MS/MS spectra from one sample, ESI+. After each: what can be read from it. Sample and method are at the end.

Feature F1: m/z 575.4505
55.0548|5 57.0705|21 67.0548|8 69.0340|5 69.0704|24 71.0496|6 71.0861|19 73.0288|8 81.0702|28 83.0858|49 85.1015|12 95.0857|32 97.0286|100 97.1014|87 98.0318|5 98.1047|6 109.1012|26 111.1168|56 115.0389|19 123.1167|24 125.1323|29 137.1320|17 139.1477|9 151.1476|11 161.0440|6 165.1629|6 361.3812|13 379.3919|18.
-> Low-mass fragments fit 125.1323 C9H17+, 123.1167 C9H15+, 115.0389 C5H7O3+, 111.1168 C8H15+, 109.1012 C8H13+, 97.1014 C7H13+, 97.0286 C5H5O2+, 95.0857 C7H11+, 85.1015 C6H13+, 83.0858 C6H11+, 81.0702 C6H9+, 73.0288 C3H5O2+, 71.0861 C5H11+, 71.0496 C4H7O+, 69.0704 C5H9+, 69.0340 C4H5O+, 67.0548 C5H7+, 57.0705 C4H9+, 55.0548 C4H7+. Formula: undetermined. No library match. Retention time: 18.2 min.

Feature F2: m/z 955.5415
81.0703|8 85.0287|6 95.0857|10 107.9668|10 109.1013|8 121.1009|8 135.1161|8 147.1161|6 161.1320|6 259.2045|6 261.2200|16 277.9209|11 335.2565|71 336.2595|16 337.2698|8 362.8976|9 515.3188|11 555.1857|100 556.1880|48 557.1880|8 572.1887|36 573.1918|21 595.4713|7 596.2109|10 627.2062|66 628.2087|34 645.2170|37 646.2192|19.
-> Low-mass fragments fit 121.1009 C9H13+, 109.1013 C8H13+, 95.0857 C7H11+, 85.0287 C4H5O2+, 81.0703 C6H9+. Formula: undetermined. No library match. Retention time: 18.3 min.

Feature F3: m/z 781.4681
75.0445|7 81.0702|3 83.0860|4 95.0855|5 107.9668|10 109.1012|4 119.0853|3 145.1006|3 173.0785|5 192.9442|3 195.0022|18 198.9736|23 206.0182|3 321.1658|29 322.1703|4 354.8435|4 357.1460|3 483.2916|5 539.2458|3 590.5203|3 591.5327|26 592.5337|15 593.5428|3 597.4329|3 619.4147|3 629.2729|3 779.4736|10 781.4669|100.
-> Low-mass fragments fit 119.0853 C9H11+, 109.1012 C8H13+, 95.0855 C7H11+, 83.0860 C6H11+, 81.0702 C6H9+, 75.0445 C3H7O2+. Formula: undetermined. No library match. Retention time: 18.3 min.

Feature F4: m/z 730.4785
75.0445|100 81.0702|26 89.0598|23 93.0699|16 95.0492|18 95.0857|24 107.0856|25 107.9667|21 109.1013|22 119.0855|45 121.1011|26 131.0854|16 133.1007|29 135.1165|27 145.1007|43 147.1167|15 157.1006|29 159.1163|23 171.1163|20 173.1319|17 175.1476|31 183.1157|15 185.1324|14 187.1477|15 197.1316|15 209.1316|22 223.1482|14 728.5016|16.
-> Low-mass fragments fit 147.1167 C11H15+, 135.1165 C10H15+, 131.0854 C10H11+, 121.1011 C9H13+, 119.0855 C9H11+, 109.1013 C8H13+, 107.0856 C8H11+, 95.0857 C7H11+, 95.0492 C6H7O+, 93.0699 C7H9+, 89.0598 C4H9O2+, 81.0702 C6H9+, 75.0445 C3H7O2+. Often a marker: 89.0598 (polyethylene glycol unit); isomers are possible. Formula: undetermined. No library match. Retention time: 18.3 min.

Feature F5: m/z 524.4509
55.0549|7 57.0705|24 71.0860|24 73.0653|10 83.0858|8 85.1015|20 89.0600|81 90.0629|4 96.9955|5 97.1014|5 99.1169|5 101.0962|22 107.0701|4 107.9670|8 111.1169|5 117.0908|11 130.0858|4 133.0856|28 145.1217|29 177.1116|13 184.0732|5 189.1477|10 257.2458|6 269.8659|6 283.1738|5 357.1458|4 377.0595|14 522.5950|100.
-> Low-mass fragments fit 101.0962 C6H13O+, 99.1169 C7H15+, 97.1014 C7H13+, 89.0600 C4H9O2+, 85.1015 C6H13+, 83.0858 C6H11+, 73.0653 C4H9O+, 71.0860 C5H11+, 57.0705 C4H9+, 55.0549 C4H7+. Often a marker: 89.0600 (polyethylene glycol unit); isomers are possible. Formula: undetermined. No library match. Retention time: 18.3 min.

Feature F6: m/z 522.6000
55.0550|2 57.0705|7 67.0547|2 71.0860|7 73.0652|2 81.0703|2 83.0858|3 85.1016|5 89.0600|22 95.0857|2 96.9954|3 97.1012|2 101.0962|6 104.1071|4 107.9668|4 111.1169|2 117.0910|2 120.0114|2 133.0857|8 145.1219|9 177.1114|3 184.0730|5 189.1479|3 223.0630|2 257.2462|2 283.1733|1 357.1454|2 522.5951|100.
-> Low-mass fragments fit 111.1169 C8H15+, 104.1071 C5H14NO+, 97.1012 C7H13+, 95.0857 C7H11+, 89.0600 C4H9O2+, 85.1016 C6H13+, 83.0858 C6H11+, 81.0703 C6H9+, 73.0652 C4H9O+, 71.0860 C5H11+, 67.0547 C5H7+, 57.0705 C4H9+, 55.0550 C4H7+. Often a marker: 104.1071 (choline), 89.0600 (polyethylene glycol unit); isomers are possible. Formula: undetermined. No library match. Retention time: 18.3 min.

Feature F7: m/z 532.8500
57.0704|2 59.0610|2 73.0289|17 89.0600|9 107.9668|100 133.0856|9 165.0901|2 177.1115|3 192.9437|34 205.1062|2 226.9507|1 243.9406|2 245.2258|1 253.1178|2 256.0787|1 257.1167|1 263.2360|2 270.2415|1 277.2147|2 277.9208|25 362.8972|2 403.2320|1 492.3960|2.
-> Reads as inorganic or metal-containing ion. Retention time: 18.3 min.

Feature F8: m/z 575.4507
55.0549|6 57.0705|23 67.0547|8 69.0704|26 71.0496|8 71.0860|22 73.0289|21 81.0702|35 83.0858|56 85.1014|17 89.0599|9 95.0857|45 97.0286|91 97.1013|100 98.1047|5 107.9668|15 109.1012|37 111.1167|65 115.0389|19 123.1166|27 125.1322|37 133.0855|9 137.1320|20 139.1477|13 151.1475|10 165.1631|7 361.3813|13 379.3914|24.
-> Low-mass fragments fit 125.1322 C9H17+, 123.1166 C9H15+, 115.0389 C5H7O3+, 111.1167 C8H15+, 109.1012 C8H13+, 97.1013 C7H13+, 97.0286 C5H5O2+, 95.0857 C7H11+, 89.0599 C4H9O2+, 85.1014 C6H13+, 83.0858 C6H11+, 81.0702 C6H9+, 73.0289 C3H5O2+, 71.0860 C5H11+, 71.0496 C4H7O+, 69.0704 C5H9+, 67.0547 C5H7+, 57.0705 C4H9+, 55.0549 C4H7+. Formula: undetermined. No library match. Retention time: 18.4 min.

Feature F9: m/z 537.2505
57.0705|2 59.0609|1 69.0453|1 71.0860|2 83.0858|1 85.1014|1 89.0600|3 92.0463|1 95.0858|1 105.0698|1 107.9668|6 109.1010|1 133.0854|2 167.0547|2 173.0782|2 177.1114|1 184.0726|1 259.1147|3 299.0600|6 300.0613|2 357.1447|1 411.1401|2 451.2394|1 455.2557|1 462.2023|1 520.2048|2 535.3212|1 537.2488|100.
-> Low-mass fragments fit 109.1010 C8H13+, 105.0698 C8H9+, 95.0858 C7H11+, 89.0600 C4H9O2+, 85.1014 C6H13+, 83.0858 C6H11+, 71.0860 C5H11+, 69.0453 C3H5N2+, 59.0609 C2H7N2+, 57.0705 C4H9+. Often a marker: 89.0600 (polyethylene glycol unit); isomers are possible. Formula: undetermined. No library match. Retention time: 18.4 min.

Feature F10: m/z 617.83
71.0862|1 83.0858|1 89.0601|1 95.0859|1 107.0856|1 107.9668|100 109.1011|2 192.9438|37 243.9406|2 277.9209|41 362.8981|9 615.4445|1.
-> Reads as inorganic or metal-containing ion. Retention time: 18.5 min.

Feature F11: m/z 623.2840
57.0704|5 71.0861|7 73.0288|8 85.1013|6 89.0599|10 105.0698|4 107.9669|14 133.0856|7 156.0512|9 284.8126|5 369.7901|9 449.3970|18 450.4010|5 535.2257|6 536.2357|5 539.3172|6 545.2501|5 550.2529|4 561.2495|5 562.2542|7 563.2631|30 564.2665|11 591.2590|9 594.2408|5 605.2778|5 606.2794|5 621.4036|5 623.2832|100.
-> Low-mass fragments fit 105.0698 C8H9+, 89.0599 C4H9O2+, 85.1013 C6H13+, 73.0288 C3H5O2+, 71.0861 C5H11+, 57.0704 C4H9+. Often a marker: 89.0599 (polyethylene glycol unit); isomers are possible. Formula: undetermined. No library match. Retention time: 18.5 min.

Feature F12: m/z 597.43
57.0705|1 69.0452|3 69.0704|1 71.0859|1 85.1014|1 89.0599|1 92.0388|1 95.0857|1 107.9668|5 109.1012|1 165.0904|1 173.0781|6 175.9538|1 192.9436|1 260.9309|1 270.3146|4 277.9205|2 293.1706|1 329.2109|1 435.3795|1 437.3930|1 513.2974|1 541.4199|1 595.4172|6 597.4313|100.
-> Low-mass fragments fit 109.1012 C8H13+, 95.0857 C7H11+, 89.0599 C4H9O2+, 85.1014 C6H13+, 71.0859 C5H11+, 69.0704 C5H9+, 69.0452 C3H5N2+, 57.0705 C4H9+. Often a marker: 89.0599 (polyethylene glycol unit); isomers are possible. Formula: undetermined. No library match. Retention time: 18.5 min.

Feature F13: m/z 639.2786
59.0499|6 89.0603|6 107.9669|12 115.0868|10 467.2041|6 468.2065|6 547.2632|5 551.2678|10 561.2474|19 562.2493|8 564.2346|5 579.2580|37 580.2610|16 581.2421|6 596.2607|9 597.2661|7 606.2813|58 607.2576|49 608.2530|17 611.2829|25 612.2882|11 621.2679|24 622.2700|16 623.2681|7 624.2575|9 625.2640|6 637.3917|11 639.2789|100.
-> Low-mass fragments fit 115.0868 C5H11N2O+, 89.0603 C4H9O2+, 59.0499 C3H7O+. Formula: undetermined. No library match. Retention time: 18.5 min.

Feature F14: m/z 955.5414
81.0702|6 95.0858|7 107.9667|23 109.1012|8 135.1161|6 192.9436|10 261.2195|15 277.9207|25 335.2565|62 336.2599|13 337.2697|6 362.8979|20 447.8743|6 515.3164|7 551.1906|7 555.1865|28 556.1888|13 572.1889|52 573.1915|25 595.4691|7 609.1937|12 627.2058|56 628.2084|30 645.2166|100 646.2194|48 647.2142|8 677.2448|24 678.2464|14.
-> Low-mass fragments fit 109.1012 C8H13+, 95.0858 C7H11+, 81.0702 C6H9+. Formula: undetermined. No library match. Retention time: 18.5 min.

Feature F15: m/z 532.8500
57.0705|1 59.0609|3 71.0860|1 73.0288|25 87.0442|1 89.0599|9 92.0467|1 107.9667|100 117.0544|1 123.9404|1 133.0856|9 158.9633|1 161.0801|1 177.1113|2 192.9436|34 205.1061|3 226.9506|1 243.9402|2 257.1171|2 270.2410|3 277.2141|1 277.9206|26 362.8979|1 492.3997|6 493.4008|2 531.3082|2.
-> Reads as inorganic or metal-containing ion. Retention time: 18.6 min.

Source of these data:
Organism or sample type: Nostoc punctiforme
Instrument: Q Exactive
Study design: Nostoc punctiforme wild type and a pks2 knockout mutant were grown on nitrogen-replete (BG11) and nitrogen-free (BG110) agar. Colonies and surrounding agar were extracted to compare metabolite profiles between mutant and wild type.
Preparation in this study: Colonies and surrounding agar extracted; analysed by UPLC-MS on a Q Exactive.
This injection: extract: colony and surrounding agar; strain: ATCC 29133 (PCC 73102); genotype: wild type
Project: Nostoc punctiforme ATCC 29133
